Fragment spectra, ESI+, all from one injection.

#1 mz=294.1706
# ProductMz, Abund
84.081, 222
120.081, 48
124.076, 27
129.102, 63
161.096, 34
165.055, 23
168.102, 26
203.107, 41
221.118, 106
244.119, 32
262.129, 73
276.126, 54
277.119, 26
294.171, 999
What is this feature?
Ion formula probably C16H24NO4+. Confidence 0.80. Eluted at 1.3 min.
Peaks:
m/z 84.081 C5H10N+
m/z 120.081 C8H10N+
m/z 124.076 C7H10NO+
m/z 161.096 C11H13O+
m/z 165.055 C9H9O3+
m/z 168.102 C9H14NO2+
m/z 203.107 C13H15O2+ loss of C3H9NO2
m/z 221.118 C13H17O3+ loss of C3H7NO
m/z 294.171 C16H24NO4+ precursor

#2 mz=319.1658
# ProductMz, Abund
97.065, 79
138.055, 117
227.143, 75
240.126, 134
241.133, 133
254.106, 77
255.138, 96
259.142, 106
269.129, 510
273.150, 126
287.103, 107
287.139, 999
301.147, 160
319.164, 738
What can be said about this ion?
Ion C17H23N2O4+, likely [M+H]+ of C17H22N2O4; structure open. Confidence 0.79. Eluted at 4.9 min.
Peaks:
m/z 97.065 C6H9O+
m/z 138.055 C7H8NO2+
m/z 227.143 C16H19O+ loss of CH4N2O3
m/z 240.126 C15H16N2O+•
m/z 241.133 C15H17N2O+ loss of C2H6O3
m/z 269.129 C16H17N2O2+ loss of CH6O2
m/z 287.139 C16H19N2O3+ loss of CH4O
m/z 319.164 C17H23N2O4+ precursor

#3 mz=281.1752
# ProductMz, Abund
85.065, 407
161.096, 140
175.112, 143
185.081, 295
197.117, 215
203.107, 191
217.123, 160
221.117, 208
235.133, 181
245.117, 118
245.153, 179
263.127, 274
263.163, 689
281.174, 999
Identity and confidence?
Ion C16H25O4+, likely [M+H]+ of C16H24O4; structure open. Confidence 0.83. Eluted at 5.7 min.
Peaks:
m/z 85.065 C5H9O+
m/z 161.096 C11H13O+
m/z 175.112 C12H15O+
m/z 185.081 C9H13O4+ loss of C7H12
m/z 197.117 C11H17O3+ loss of C5H8O
m/z 203.107 C13H15O2+ loss of C3H10O2
m/z 217.123 C14H17O2+ loss of C2H8O2
m/z 221.117 C13H17O3+ loss of C3H8O
m/z 235.133 C14H19O3+ loss of C2H6O
m/z 281.174 C16H25O4+ precursor

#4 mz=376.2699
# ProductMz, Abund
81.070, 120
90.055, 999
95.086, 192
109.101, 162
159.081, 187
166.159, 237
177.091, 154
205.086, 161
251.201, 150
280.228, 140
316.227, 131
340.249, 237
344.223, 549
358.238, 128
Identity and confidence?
Ion formula probably C19H38NO6+. Confidence 0.57. Eluted at 6.0 min.
Peaks:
m/z 81.070 C6H9+
m/z 90.055 C3H8NO2+
m/z 95.086 C7H11+
m/z 109.101 C8H13+
m/z 159.081 C11H11O+
m/z 166.159 C11H20N+
m/z 177.091 C11H13O2+
m/z 205.086 C12H13O3+
m/z 251.201 C16H27O2+
m/z 280.228 C17H30NO2+ loss of C2H8O4
m/z 340.249 C19H34NO4+ loss of 2 H2O

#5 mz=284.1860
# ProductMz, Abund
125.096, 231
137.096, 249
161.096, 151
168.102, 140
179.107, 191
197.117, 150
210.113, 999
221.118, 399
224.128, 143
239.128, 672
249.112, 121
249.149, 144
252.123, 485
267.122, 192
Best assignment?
Ion formula probably C15H26NO4+. Confidence 0.61. Eluted at 6.1 min.
Peaks:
m/z 125.096 C8H13O+
m/z 137.096 C9H13O+
m/z 168.102 C9H14NO2+
m/z 179.107 C11H15O2+
m/z 197.117 C11H17O3+ loss of C4H9NO
m/z 210.113 C11H16NO3+ loss of C4H10O
m/z 221.118 C13H17O3+ loss of C2H9NO
m/z 224.128 C12H18NO3+ loss of C3H8O
m/z 239.128 C13H19O4+ loss of C2H7N
m/z 249.149 C15H21O3+ loss of H2O + NH3

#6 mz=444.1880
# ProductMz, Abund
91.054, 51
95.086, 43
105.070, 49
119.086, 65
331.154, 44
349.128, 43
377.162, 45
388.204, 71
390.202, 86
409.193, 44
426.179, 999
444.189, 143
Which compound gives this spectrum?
Precursor loses H2O to 426.179. Small ions: 119.086 C9H11+, 91.054 C7H7+. Eluted at 6.6 min.

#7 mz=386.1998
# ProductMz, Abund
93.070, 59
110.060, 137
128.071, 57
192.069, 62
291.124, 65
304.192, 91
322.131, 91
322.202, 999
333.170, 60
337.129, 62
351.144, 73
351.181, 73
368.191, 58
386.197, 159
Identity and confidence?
Ion formula probably C19H32NO5S+. Confidence 0.66. Eluted at 7.0 min.
Peaks:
m/z 93.070 C7H9+
m/z 110.060 C6H8NO+
m/z 128.071 C6H10NO2+
m/z 192.069 C7H14NO3S+
m/z 304.192 C18H26NO3+ loss of CH6O2S
m/z 322.202 C18H28NO4+ loss of CH4OS
m/z 386.197 C19H32NO5S+ precursor

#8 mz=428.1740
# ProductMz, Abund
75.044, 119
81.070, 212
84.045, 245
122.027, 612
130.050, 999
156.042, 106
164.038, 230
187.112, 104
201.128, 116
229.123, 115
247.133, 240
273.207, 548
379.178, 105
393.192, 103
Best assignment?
Ion C20H30NO7S+, likely [M+H]+ of C20H29NO7S; structure open. Confidence 0.76. Eluted at 7.7 min.
Peaks:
m/z 75.044 C3H7O2+
m/z 81.070 C6H9+
m/z 84.045 C4H6NO+
m/z 122.027 C3H8NO2S+
m/z 130.050 C5H8NO3+
m/z 156.042 C7H8O4+•
m/z 164.038 C5H10NO3S+
m/z 187.112 C13H15O+
m/z 201.128 C14H17O+
m/z 229.123 C15H17O2+
m/z 247.133 C15H19O3+

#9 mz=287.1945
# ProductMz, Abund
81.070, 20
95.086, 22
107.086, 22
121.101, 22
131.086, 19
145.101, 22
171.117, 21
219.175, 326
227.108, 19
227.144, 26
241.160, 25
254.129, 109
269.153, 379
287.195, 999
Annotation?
Small ions: 81.070 C6H9+. Eluted at 7.8 min.

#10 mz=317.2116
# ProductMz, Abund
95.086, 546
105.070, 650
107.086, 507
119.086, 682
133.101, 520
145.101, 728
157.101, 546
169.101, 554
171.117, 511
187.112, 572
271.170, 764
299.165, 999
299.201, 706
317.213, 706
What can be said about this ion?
Ion C20H29O3+, likely [M+H]+ of C20H28O3; structure open. Confidence 0.71. Eluted at 8.2 min.
Peaks:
m/z 95.086 C7H11+
m/z 105.070 C8H9+
m/z 107.086 C8H11+
m/z 119.086 C9H11+
m/z 133.101 C10H13+
m/z 145.101 C11H13+
m/z 157.101 C12H13+
m/z 169.101 C13H13+
m/z 171.117 C13H15+
m/z 187.112 C13H15O+
m/z 271.170 C18H23O2+ loss of C2H6O
m/z 299.201 C20H27O2+ loss of H2O
m/z 317.213 C20H29O3+ precursor

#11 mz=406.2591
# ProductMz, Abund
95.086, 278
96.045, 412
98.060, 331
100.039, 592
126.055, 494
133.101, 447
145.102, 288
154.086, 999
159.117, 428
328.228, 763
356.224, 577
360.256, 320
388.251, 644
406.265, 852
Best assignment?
Small ions: 159.117 C12H15+, 154.086 C8H12NO2+, 145.102 C11H13+, 133.101 C10H13+, 126.055 C6H8NO2+, 100.039 C4H6NO2+, 98.060 C5H8NO+, 96.045 C5H6NO+, 95.086 C7H11+. Eluted at 8.5 min.

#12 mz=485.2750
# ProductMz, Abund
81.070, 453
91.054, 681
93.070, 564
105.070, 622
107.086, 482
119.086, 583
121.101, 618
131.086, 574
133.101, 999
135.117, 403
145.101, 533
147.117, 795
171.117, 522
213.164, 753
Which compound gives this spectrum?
A weak lead: MGMG 16:4, C25H40O9, [M+H]+. Confidence 0.60. Eluted at 9.2 min.
Peaks:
m/z 81.070 C6H9+
m/z 91.054 C7H7+
m/z 93.070 C7H9+
m/z 105.070 C8H9+
m/z 107.086 C8H11+
m/z 119.086 C9H11+
m/z 121.101 C9H13+
m/z 131.086 C10H11+
m/z 133.101 C10H13+
m/z 135.117 C10H15+
m/z 145.101 C11H13+
m/z 147.117 C11H15+
m/z 171.117 C13H15+
m/z 213.164 C16H21+

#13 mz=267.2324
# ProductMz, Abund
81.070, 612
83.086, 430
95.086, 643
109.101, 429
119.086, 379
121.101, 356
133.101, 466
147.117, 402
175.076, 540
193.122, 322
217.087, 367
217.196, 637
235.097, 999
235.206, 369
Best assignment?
Ion formula C17H31O2+; adduct and structure open. Confidence 0.96. Eluted at 9.4 min.
Peaks:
m/z 81.070 C6H9+
m/z 83.086 C6H11+
m/z 95.086 C7H11+
m/z 109.101 C8H13+
m/z 119.086 C9H11+
m/z 121.101 C9H13+
m/z 133.101 C10H13+
m/z 217.196 C16H25+ loss of CH6O2
m/z 235.206 C16H27O+ loss of CH4O

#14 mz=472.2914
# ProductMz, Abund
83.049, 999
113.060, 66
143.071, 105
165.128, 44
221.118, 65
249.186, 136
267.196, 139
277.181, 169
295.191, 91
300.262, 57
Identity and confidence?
Ion formula probably C24H42NO8+. Confidence 0.59. Eluted at 9.9 min.
Peaks:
m/z 83.049 C5H7O+
m/z 113.060 C6H9O2+
m/z 143.071 C7H11O3+
m/z 165.128 C11H17O+
m/z 221.118 C13H17O3+
m/z 249.186 C16H25O2+
m/z 267.196 C16H27O3+
m/z 277.181 C17H25O3+
m/z 295.191 C17H27O4+

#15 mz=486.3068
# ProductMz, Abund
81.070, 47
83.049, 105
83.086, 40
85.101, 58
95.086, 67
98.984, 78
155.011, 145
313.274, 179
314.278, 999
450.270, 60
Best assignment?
Ion formula C25H44NO8+; adduct and structure open. This scan alone may not settle the call. Eluted at 10.4 min.

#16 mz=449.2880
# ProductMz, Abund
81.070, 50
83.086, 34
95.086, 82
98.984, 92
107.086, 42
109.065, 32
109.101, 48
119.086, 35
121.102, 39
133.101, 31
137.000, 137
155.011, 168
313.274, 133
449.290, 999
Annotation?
Ion formula probably C24H42NaO6+. This ion alone may not settle the call. Confidence 0.70. Eluted at 10.4 min.
Peaks:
m/z 81.070 C6H9+
m/z 83.086 C6H11+
m/z 95.086 C7H11+
m/z 107.086 C8H11+
m/z 109.065 C7H9O+
m/z 109.101 C8H13+
m/z 119.086 C9H11+
m/z 121.102 C9H13+
m/z 133.101 C10H13+
m/z 313.274 C19H37O3+
m/z 449.290 C24H42NaO6+ precursor

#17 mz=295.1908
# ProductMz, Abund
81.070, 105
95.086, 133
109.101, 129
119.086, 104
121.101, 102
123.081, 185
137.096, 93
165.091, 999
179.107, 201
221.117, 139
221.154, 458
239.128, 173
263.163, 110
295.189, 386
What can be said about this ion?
Ion C17H27O4+, likely [M+H]+ of C17H26O4; structure open. Confidence 0.85. Eluted at 10.7 min.
Peaks:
m/z 81.070 C6H9+
m/z 95.086 C7H11+
m/z 109.101 C8H13+
m/z 119.086 C9H11+
m/z 121.101 C9H13+
m/z 123.081 C8H11O+
m/z 137.096 C9H13O+
m/z 165.091 C10H13O2+
m/z 179.107 C11H15O2+
m/z 221.117 C13H17O3+ loss of C4H10O
m/z 221.154 C14H21O2+ loss of C3H6O2
m/z 239.128 C13H19O4+ loss of C4H8
m/z 295.189 C17H27O4+ precursor

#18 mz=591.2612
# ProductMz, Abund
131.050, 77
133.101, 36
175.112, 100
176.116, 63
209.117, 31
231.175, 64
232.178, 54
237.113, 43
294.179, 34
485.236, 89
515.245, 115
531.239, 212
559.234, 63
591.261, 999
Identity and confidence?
Ion formula probably C35H35N4O5+. Confidence 0.54. Eluted at 11.5 min.
Peaks:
m/z 131.050 C9H7O+
m/z 133.101 C10H13+
m/z 175.112 C12H15O+
m/z 209.117 C12H17O3+
m/z 231.175 C16H23O+
m/z 485.236 C34H31NO2+•
m/z 515.245 C33H31N4O2+ loss of C2H4O3
m/z 531.239 C33H31N4O3+ loss of C2H4O2
m/z 559.234 C34H31N4O4+ loss of CH4O
m/z 591.261 C35H35N4O5+ precursor

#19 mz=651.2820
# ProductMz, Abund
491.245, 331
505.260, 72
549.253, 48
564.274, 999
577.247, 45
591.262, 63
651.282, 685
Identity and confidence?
Candidate ion formulas, none certain: C37H39N4O7+ (score 0.09, explains 87%). Eluted at 11.7 min.

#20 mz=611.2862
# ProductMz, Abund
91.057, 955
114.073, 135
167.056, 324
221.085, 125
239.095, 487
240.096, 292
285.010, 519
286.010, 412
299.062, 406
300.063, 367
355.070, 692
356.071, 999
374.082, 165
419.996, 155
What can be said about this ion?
Ion formula probably C35H39N4O6+. This scan alone may not settle the call. Eluted at 12.2 min.

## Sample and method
Source given for the study: environmental samples
MS platform: Q Exactive
Material: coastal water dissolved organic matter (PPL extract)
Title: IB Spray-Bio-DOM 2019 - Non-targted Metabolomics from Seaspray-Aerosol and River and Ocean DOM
